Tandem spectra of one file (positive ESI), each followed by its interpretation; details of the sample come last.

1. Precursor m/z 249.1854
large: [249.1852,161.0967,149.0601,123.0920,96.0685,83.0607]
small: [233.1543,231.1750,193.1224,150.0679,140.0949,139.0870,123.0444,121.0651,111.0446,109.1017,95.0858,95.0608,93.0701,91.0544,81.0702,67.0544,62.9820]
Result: Ion formula C16H25O2+; adduct and structure open. A better scan would help confirm this. tR 1079 s.

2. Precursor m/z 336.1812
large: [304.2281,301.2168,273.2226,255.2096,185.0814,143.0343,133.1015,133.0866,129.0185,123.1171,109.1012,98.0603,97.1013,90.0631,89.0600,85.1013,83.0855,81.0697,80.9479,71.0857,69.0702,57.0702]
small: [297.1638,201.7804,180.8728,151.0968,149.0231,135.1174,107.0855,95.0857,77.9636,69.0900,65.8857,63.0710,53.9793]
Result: Losses from the precursor: C8H13NO5 to 133.1015. Small ions: 151.0968 C6H15O4+, 143.0343 C6H7O4+, 135.1174 C10H15+, 133.1015 C10H13+, 133.0866 C6H13O3+, 129.0185 C5H5O4+, 123.1171 C9H15+, 109.1012 C8H13+, 107.0855 C8H11+, 98.0603 C5H8NO+, 97.1013 C7H13+, 95.0857 C7H11+, 89.0600 C4H9O2+, 85.1013 C6H13+, 83.0855 C6H11+, 81.0697 C6H9+, 71.0857 C5H11+, 69.0702 C5H9+, 57.0702 C4H9+. Possible markers: 133.0866 (polyethylene glycol unit), 89.0600 (polyethylene glycol unit). Candidate ion formulas, none certain: C18H26NO5+ (73% of fragment height). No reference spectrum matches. tR 1082 s.

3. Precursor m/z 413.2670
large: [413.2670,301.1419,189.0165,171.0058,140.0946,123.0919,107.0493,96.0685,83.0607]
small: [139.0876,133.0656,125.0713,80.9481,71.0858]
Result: [M+Na]+ of C24H38O4; a weak lead is Dioctyl Phthalate, CCCCCCCCOC(=O)c1ccccc1C(=O)OCCCCCCCC or something close to it. Likely class: Benzene and substituted derivatives. Confidence 0.52. tR 1116 s.
Chance of each structure for C24H38O4 [M+Na]+: Dioctyl Phthalate, CCCCCCCCOC(=O)c1ccccc1C(=O)OCCCCCCCC 17% | Diisooctyl phthalate, CC(C)CCCCCOC(=O)c1ccccc1C(=O)OCCCCCC(C)C 14% | CCCCCCC(C)OC(=O)c1ccccc1C(=O)OC(C)CCCCCC 10% | none of these 59%
Fragment ions: m/z 71.0858 C5H11+ | m/z 107.0493 C7H7O+ | m/z 133.0656 C9H9O+ | m/z 189.0165 C8H6NaO4+ | m/z 301.1419 C16H22NaO4+ | m/z 413.2670 C24H38NaO4+ (precursor)

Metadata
Acquired on: Q Exactive
Preparation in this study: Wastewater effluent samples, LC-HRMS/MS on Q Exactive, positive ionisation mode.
Study design: Swiss wastewater treatment plant effluent samples were measured by LC-HRMS/MS for retrospective non-target analysis in regulatory water monitoring. Samples come from many plants collected in two different weeks.
Material: wastewater effluent
Method: positive mode LC-MS/MS Q Exactive
Study: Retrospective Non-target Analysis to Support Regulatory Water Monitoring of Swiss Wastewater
Tags: wastewater, wastewater effluent
